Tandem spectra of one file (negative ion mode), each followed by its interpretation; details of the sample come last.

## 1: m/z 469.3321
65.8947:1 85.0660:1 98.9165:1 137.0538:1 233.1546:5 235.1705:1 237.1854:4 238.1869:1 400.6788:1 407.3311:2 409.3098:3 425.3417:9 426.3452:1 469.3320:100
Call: Composition C30H45O4-; not identified further. Energy setting: 27.5.

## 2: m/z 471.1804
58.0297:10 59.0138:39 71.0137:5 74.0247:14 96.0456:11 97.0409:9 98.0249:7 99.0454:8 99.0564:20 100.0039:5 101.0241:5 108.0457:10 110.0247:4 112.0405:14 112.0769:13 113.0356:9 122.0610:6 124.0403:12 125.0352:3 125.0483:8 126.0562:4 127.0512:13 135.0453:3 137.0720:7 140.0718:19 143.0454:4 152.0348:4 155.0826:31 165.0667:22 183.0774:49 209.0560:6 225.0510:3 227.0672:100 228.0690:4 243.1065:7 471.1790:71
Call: Low-mass fragments fit 155.0826 C7H11N2O2-, 140.0718 C7H10NO2-, 137.0720 C7H9N2O-, 127.0512 C5H7N2O2-, 124.0403 C6H6NO2-, 122.0610 C7H8NO-, 113.0356 C4H5N2O2-, 112.0769 C6H10NO-, 112.0405 C5H6NO2-, 108.0457 C6H6NO-, 99.0564 C4H7N2O-, 99.0454 C5H7O2-, 98.0249 C4H4NO2-, 97.0409 C4H5N2O-, 96.0456 C5H6NO-, 74.0247 C2H4NO2-, 71.0137 C3H3O2-, 59.0138 C2H3O2-, 58.0297 C2H4NO-. No formula scored well. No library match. Energy setting: 27.5.

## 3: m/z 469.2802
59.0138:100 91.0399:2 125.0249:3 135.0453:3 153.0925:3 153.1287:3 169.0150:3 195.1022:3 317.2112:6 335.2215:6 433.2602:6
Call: Best ion formula, uncertain: C25H41O8-. (p = 0.68). Energy setting: 27.5.
Ranked candidates for C25H42O8 [M-H]-: CCCCCC(O)C=CC1C(=O)CC(O)C1CCCCCCC(=O)OCC(CO)OC(C)=O 0.09; CCCCCC(O)C=CC1C(O)CC(=O)C1CCCCCCC(=O)OCC(O)COC(C)=O 0.09; CCCCCC(O)C=CC1C(=O)CC(O)C1CCCCCCC(=O)OC(CO)COC(C)=O 0.07; other 0.75
Peak assignments: m/z 433.2602 C25H37O6- loss of 2 H2O; m/z 59.0138 C2H3O2-

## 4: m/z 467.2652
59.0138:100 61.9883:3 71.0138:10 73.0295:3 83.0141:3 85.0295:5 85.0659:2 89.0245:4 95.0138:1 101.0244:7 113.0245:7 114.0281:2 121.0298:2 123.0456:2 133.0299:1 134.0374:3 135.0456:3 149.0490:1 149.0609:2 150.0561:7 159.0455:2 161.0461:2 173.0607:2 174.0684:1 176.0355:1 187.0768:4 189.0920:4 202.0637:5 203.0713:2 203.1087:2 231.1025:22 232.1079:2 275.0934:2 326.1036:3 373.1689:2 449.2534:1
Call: Low-mass fragments fit 150.0561 C8H8NO2-, 113.0245 C5H5O3-, 101.0244 C4H5O3-, 71.0138 C3H3O2-, 59.0138 C2H3O2-. Ranked ion formulas (unconfirmed): C26H35N4O4- (97% of fragment height). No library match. Energy setting: 27.5.

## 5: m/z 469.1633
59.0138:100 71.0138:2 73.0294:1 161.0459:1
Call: C23H30ClO8-; most likely C23H31ClO8 as [M-H]-. No structure assigned. (p = 0.73). Energy setting: 27.5.
Ranked candidates for C23H31ClO8 [M-H]-: Oocydin A, CC(=O)OC1CC(=O)OC2CC(CCC(Cl)=CCC=C1C)OC2C(O)C=C(C)CC(=O)O 0.30; other 0.70
Peak assignments: m/z 59.0138 C2H3O2-

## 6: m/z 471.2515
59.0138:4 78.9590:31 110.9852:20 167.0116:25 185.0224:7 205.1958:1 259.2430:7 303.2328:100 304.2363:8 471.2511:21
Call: Ranked ion formulas (unconfirmed): C24H40O7P- (89% of fragment height). The first would be C24H41O7P as [M-H]-. If C24H40O7P-: fragments: 303.2328 C20H31O2-, 259.2430 C19H31-, 185.0224 C4H10O6P-, 167.0116 C4H8O5P-, 110.9852 CH4O4P-, 78.9590 O3P-, 59.0138 C2H3O2-. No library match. Energy setting: 27.5.

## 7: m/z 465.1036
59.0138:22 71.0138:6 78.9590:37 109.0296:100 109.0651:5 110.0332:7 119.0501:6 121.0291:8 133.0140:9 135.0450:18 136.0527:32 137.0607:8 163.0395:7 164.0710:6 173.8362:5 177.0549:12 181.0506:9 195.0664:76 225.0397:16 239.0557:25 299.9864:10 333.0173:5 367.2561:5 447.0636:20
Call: Best ion formula, uncertain: C21H21O12-. (p = 0.61). Energy setting: 27.5.
Peak assignments: m/z 239.0557 C11H11O6-; m/z 195.0664 C10H11O4-; m/z 181.0506 C9H9O4-; m/z 163.0395 C9H7O3-; m/z 137.0607 C8H9O2-; m/z 136.0527 C8H8O2-•; m/z 135.0450 C8H7O2-; m/z 133.0140 C4H5O5-; m/z 121.0291 C7H5O2-; m/z 119.0501 C8H7O-; m/z 109.0296 C6H5O2-; m/z 71.0138 C3H3O2-; m/z 59.0138 C2H3O2-

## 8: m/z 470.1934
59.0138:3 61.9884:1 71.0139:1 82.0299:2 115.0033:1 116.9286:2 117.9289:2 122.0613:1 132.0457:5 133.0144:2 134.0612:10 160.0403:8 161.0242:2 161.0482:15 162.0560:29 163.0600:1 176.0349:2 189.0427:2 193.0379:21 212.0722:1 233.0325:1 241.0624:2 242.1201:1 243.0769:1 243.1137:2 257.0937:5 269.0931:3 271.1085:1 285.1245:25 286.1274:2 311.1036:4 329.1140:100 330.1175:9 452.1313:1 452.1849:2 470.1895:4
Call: Composition C24H28N3O7-; not identified further. Energy setting: 27.5.

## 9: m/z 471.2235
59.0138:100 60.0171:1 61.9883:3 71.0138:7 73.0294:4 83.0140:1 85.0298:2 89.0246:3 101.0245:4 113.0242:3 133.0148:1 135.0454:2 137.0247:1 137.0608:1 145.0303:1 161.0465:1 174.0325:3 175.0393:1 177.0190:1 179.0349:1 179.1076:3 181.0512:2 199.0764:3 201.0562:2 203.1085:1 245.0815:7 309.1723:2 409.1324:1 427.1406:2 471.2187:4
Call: Low-mass fragments fit 71.0138 C3H3O2-, 59.0138 C2H3O2-. No formula scored well. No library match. Energy setting: 27.5.

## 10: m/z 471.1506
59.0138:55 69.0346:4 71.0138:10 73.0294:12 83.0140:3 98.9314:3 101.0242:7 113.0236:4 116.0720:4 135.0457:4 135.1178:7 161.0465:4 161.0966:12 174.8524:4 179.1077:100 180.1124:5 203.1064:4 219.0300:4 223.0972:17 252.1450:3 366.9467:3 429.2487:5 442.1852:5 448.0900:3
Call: C21H27O12-; most likely C21H28O12 as [M-H]-. No structure assigned. (p = 0.84). Energy setting: 27.5.
Peak assignments: m/z 223.0972 C12H15O4-; m/z 179.1077 C11H15O2-; m/z 161.0966 C11H13O-; m/z 135.1178 C10H15-; m/z 101.0242 C4H5O3-; m/z 73.0294 C3H5O2-; m/z 71.0138 C3H3O2-; m/z 59.0138 C2H3O2-

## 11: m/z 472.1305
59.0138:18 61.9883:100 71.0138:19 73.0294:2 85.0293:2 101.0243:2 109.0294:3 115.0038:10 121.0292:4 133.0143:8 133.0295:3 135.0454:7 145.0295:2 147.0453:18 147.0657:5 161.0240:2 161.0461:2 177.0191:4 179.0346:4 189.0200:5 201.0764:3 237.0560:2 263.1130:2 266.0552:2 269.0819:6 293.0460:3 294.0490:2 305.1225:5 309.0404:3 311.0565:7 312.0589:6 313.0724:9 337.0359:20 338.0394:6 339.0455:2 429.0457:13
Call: Low-mass fragments fit 115.0038 C4H3O4-, 71.0138 C3H3O2-, 59.0138 C2H3O2-. No formula scored well. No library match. Energy setting: 27.5.

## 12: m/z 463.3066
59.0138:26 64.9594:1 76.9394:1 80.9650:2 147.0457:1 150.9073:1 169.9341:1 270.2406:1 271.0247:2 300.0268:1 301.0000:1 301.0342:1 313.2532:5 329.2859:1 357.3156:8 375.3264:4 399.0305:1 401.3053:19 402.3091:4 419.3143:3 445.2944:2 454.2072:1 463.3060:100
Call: C27H43O6-; most likely C27H44O6 as [M-H]-. No structure assigned. Energy setting: 27.5.

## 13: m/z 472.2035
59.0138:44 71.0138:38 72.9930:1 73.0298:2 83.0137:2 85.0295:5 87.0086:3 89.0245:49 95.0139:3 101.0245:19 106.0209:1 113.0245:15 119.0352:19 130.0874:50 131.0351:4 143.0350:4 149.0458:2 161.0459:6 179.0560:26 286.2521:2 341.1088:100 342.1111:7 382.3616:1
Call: Low-mass fragments fit 161.0459 C6H9O5-, 130.0874 C6H12NO2-, 119.0352 C4H7O4-, 113.0245 C5H5O3-, 101.0245 C4H5O3-, 89.0245 C3H5O3-, 71.0138 C3H3O2-, 59.0138 C2H3O2-. No formula scored well. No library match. Energy setting: 27.5.

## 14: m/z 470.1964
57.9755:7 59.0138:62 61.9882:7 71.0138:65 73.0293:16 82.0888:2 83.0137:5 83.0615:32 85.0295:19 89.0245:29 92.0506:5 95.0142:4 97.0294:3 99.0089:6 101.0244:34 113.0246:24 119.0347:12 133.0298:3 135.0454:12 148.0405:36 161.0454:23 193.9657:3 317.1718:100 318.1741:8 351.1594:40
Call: Low-mass fragments fit 113.0246 C5H5O3-, 101.0244 C4H5O3-, 99.0089 C4H3O3-, 89.0245 C3H5O3-, 85.0295 C4H5O2-, 83.0615 C4H7N2-, 73.0293 C3H5O2-, 71.0138 C3H3O2-, 59.0138 C2H3O2-. Ranked ion formulas (unconfirmed): C21H32N3O7S- (88% of fragment height). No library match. Energy setting: 27.5.

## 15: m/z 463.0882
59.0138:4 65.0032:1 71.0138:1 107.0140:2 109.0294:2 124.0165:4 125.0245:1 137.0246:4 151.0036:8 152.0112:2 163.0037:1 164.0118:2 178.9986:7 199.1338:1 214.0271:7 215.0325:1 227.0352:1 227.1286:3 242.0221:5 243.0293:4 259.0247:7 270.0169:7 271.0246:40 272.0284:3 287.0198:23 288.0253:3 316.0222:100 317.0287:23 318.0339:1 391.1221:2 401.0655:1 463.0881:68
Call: Composition C21H19O12-; not identified further. Energy setting: 27.5.

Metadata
Study organism: Adiantum capillus-veneris
MS platform: Q Exactive
Title: Reference metabolome of Adiantum capillus-veneris, several tissues, redundant spectra removed
